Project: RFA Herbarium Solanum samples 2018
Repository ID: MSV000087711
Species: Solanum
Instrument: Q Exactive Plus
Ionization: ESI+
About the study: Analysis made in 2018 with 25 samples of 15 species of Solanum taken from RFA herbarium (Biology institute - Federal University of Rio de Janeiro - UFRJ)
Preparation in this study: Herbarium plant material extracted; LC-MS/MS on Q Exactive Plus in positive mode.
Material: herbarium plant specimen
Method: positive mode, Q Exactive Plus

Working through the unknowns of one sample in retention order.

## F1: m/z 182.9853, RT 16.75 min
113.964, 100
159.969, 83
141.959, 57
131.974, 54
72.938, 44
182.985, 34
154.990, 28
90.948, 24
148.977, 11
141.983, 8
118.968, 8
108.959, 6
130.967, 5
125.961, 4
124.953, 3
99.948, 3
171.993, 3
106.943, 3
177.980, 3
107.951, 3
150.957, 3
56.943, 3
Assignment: Likely inorganic or metal-containing ion. (p = 0.80)

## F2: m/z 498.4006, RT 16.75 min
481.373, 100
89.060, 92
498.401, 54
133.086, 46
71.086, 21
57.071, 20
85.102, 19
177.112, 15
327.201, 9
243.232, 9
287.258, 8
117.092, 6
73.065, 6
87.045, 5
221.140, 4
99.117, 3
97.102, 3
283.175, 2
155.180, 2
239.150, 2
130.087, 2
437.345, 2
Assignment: [M+NH4]+ of C25H52O8; a weak lead is CCCCCCCCCCCOCCOCCOCCOCCOCCOCCOCCO or something close to it. (p = 0.54).
Structure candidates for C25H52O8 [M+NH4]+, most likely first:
- CCCCCCCCCCCOCCOCCOCCOCCOCCOCCOCCO, p=54%
- other, p=46%
Peak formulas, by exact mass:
- 57.071 C4H9+
- 71.086 C5H11+
- 73.065 C4H9O+
- 85.102 C6H13+
- 87.045 C4H7O2+
- 89.060 C4H9O2+
- 117.092 C6H13O2+
- 133.086 C6H13O3+
- 177.112 C8H17O4+
- 243.232 C15H31O2+
- 327.201 C14H31O8+
- 481.373 C25H53O8+
- 498.401 precursor

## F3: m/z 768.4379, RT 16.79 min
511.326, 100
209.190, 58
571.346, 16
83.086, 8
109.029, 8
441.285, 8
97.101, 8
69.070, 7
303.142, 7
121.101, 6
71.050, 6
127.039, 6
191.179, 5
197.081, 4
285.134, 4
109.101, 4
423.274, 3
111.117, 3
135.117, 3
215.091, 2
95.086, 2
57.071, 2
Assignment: Low-mass fragments fit 127.039 C6H7O3+, 121.101 C9H13+, 109.029 C6H5O2+, 97.101 C7H13+, 69.070 C5H9+. No formula scored well. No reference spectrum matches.

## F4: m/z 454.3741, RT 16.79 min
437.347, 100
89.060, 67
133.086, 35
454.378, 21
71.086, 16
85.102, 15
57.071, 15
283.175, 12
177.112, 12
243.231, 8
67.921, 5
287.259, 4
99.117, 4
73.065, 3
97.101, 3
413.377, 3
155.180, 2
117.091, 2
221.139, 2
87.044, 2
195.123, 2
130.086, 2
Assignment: [M+NH4]+ of C23H48O7; a weak lead is CCCCCCCCCCCOCCOCCOCCOCCOCCOCCO or something close to it. (p = 0.65).
Structure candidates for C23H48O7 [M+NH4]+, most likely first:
- CCCCCCCCCCCOCCOCCOCCOCCOCCOCCO, p=65%
- other, p=35%
Peak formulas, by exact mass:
- 57.071 C4H9+
- 71.086 C5H11+
- 85.102 C6H13+
- 89.060 C4H9O2+
- 133.086 C6H13O3+
- 177.112 C8H17O4+
- 243.231 C15H31O2+
- 283.175 C12H27O7+
- 437.347 C23H49O7+
- 454.378 precursor

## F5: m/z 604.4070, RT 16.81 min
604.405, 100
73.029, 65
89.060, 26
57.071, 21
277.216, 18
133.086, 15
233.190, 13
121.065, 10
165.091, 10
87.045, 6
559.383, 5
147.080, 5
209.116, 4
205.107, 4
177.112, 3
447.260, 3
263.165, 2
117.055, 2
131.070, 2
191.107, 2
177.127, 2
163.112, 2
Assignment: Likely formula C31H54O10 ([M+NH4]+, ion C31H58NO10+). (p = 0.77).
Structure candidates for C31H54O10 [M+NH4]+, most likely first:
- CC(C)(C)CC(C)(C)c1ccc(OCCOCCOCCOCCOCCOCCOCCOCCOC=O)cc1 (in silico), p=17%
- other, p=83%
Peak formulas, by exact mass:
- 57.071 C4H9+
- 73.029 C3H5O2+
- 87.045 C4H7O2+
- 89.060 C4H9O2+
- 121.065 C8H9O+
- 133.086 C6H13O3+
- 147.080 C10H11O+
- 165.091 C10H13O2+
- 177.112 C8H17O4+
- 205.107 C9H17O5+
- 209.116 C12H17O3+
- 233.190 C16H25O+
- 277.216 C18H29O2+
- 447.260 C22H39O9+
- 559.383 C30H55O9+
- 604.405 precursor

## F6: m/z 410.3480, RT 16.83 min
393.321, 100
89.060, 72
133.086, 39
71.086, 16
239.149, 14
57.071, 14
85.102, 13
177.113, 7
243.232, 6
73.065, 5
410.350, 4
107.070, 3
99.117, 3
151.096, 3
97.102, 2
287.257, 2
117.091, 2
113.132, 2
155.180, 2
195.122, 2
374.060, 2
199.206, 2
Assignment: [M+NH4]+ of C21H44O6; a weak lead is 2-[2-[2-[2-(2-undecoxyethoxy)ethoxy]ethoxy]ethoxy]ethanol, CCCCCCCCCCCOCCOCCOCCOCCOCCO or something close to it. Likely class: Organooxygen compounds. (p = 0.56).
Structure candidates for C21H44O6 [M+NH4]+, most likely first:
- 2-[2-[2-[2-(2-undecoxyethoxy)ethoxy]ethoxy]ethoxy]ethanol, CCCCCCCCCCCOCCOCCOCCOCCOCCO, p=56%
- CC(C)CCCCCCCCOCCOCCOCCOCCOCCO, p=6%
- CCCCCCCC(C)CCOCCOCCOCCOCCOCCO, p=5%
- CCC(C)CCCCCCCOCCOCCOCCOCCOCCO, p=5%
- other, p=28%
Peak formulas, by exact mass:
- 57.071 C4H9+
- 71.086 C5H11+
- 73.065 C4H9O+
- 85.102 C6H13+
- 239.149 C10H23O6+
- 393.321 C21H45O6+
- 410.350 precursor

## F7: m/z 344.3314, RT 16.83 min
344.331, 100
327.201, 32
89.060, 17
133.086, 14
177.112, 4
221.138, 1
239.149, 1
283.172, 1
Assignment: Low-mass fragments fit 133.086 C6H13O3+, 89.060 C4H9O2+. Commonly read as 133.086 (polyethylene glycol unit), 89.060 (polyethylene glycol unit), though other structures fit. No formula scored well. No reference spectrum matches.

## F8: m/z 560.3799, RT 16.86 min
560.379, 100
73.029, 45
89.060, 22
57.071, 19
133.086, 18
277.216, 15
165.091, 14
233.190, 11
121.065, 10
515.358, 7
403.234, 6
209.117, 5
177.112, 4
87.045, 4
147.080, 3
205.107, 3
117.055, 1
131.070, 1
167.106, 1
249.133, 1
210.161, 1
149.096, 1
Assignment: Likely formula C29H50O9 ([M+NH4]+, ion C29H54NO9+). Likely class: Benzene and substituted derivatives. (p = 0.83).
Structure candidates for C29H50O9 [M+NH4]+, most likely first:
- CC(C)(C)CC(C)(C)c1ccc(OCCOCCOCCOCCOCCOCCOCCOC=O)cc1 (in silico), p=16%
- other, p=84%
Peak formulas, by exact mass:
- 57.071 C4H9+
- 73.029 C3H5O2+
- 87.045 C4H7O2+
- 89.060 C4H9O2+
- 121.065 C8H9O+
- 133.086 C6H13O3+
- 147.080 C10H11O+
- 165.091 C10H13O2+
- 177.112 C8H17O4+
- 205.107 C9H17O5+
- 209.117 C12H17O3+
- 233.190 C16H25O+
- 277.216 C18H29O2+
- 403.234 C20H35O8+
- 515.358 C28H51O8+
- 560.379 precursor

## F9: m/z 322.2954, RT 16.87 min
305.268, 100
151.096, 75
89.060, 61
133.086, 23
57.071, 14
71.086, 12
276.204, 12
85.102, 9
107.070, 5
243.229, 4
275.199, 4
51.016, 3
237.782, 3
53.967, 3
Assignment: Likely 2-[2-(2-undecoxyethoxy)ethoxy]ethanol, CCCCCCCCCCCOCCOCCOCCO or a close isomer (C17H36O4, [M+NH4]+). Likely class: Organooxygen compounds. (p = 0.71).
Structure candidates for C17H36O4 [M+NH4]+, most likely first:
- 2-[2-(2-undecoxyethoxy)ethoxy]ethanol, CCCCCCCCCCCOCCOCCOCCO, p=71%
- other, p=29%
Peak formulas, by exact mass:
- 57.071 C4H9+
- 71.086 C5H11+
- 85.102 C6H13+
- 107.070 C4H11O3+
- 151.096 C6H15O4+
- 305.268 C17H37O4+

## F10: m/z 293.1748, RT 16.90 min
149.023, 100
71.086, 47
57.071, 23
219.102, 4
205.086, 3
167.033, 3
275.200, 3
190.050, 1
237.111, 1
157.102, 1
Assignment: [M+H]+ of C17H24O4; a weak lead is 2-nonoxycarbonylbenzoic acid, CCCCCCCCCOC(=O)c1ccccc1C(=O)O or something close to it. (p = 0.52).
Structure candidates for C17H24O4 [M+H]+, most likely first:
- monoisononyl phthalate, CC(C)CCCCCCOC(=O)c1ccccc1C(=O)O, p=18%
- 2-nonoxycarbonylbenzoic acid, CCCCCCCCCOC(=O)c1ccccc1C(=O)O, p=17%
- other, p=65%
Peak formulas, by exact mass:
- 57.071 C4H9+
- 71.086 C5H11+
- 149.023 C8H5O3+
- 219.102 C13H15O3+

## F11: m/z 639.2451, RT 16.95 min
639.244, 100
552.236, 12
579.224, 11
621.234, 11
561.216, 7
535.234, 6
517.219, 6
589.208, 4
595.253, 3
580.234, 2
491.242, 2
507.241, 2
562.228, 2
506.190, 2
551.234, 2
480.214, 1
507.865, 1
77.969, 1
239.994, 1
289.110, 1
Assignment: Likely formula C35H34N4O8 ([M+H]+, ion C35H35N4O8+). Likely class: Tetrapyrroles and derivatives. (p = 0.90).
Peak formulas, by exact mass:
- 480.214 C26H30N3O6+
- 507.241 C33H33NO4+•
- 552.236 C32H32N4O5+•
- 579.224 C33H31N4O6+
- 589.208 C34H29N4O6+
- 621.234 C35H33N4O7+
- 639.244 precursor

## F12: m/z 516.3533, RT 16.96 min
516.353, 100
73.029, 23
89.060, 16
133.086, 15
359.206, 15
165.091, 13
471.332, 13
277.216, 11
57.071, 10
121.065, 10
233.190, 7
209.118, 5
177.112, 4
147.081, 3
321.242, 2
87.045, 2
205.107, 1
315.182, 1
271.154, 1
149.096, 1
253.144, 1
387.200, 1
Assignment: Likely formula C27H46O8 ([M+NH4]+, ion C27H50NO8+). (p = 0.84).
Structure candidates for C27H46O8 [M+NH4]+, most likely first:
- CC(C)(C)CC(C)(C)c1ccc(OCCOCCOCCOCCOCCOCCOC=O)cc1 (in silico), p=16%
- other, p=84%
Peak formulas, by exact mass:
- 57.071 C4H9+
- 73.029 C3H5O2+
- 87.045 C4H7O2+
- 121.065 C8H9O+
- 147.081 C10H11O+
- 149.096 C10H13O+
- 165.091 C10H13O2+
- 205.107 C9H17O5+
- 209.118 C12H17O3+
- 233.190 C16H25O+
- 253.144 C14H21O4+
- 271.154 C14H23O5+
- 277.216 C18H29O2+
- 321.242 C20H33O3+
- 359.206 C18H31O7+
- 471.332 C26H47O7+
- 516.353 precursor

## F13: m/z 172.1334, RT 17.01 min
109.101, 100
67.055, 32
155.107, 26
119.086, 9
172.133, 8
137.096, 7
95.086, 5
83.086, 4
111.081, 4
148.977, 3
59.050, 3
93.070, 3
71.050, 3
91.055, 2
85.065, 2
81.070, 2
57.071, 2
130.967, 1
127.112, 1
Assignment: Likely formula C9H14O2 ([M+NH4]+, ion C9H18NO2+). (p = 0.82).
Peak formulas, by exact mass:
- 67.055 C5H7+
- 83.086 C6H11+
- 95.086 C7H11+
- 109.101 C8H13+
- 111.081 C7H11O+
- 119.086 C9H11+
- 137.096 C9H13O+
- 155.107 C9H15O2+
- 172.133 precursor

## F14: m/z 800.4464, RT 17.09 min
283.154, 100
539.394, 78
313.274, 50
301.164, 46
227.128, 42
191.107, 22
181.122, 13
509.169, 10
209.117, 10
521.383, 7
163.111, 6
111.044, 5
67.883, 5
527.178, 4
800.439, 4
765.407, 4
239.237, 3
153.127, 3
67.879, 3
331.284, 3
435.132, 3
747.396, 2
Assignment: Tentatively the lipid SQDG 28:2;O3 (C37H66O15S, [M+NH4]+). A better scan would help confirm this. (p = 0.69).
Peak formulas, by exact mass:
- 111.044 C6H7O2+
- 163.111 C11H15O+
- 181.122 C11H17O2+
- 191.107 C12H15O2+
- 209.117 C12H17O3+
- 227.128 C12H19O4+
- 283.154 C15H23O5+
- 301.164 C15H25O6+
- 313.274 C19H37O3+
- 521.383 C31H53O6+
- 527.178 C21H35O13S+
- 539.394 C31H55O7+
- 800.439 precursor

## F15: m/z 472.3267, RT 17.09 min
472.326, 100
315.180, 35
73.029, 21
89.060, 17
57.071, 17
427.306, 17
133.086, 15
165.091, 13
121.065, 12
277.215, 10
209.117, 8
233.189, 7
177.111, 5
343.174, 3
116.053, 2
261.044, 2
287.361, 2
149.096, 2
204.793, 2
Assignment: Likely formula C25H42O7 ([M+NH4]+, ion C25H46NO7+). Likely class: Benzene and substituted derivatives. (p = 0.80).
Structure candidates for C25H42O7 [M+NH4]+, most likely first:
- CC(C)(C)CC(C)(C)c1ccc(OCCOCCOCCOCCOCCOC=O)cc1 (in silico), p=17%
- other, p=83%
Peak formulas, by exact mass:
- 57.071 C4H9+
- 73.029 C3H5O2+
- 121.065 C8H9O+
- 149.096 C10H13O+
- 165.091 C10H13O2+
- 209.117 C12H17O3+
- 233.189 C16H25O+
- 315.180 C16H27O6+
- 427.306 C24H43O6+
- 472.326 precursor
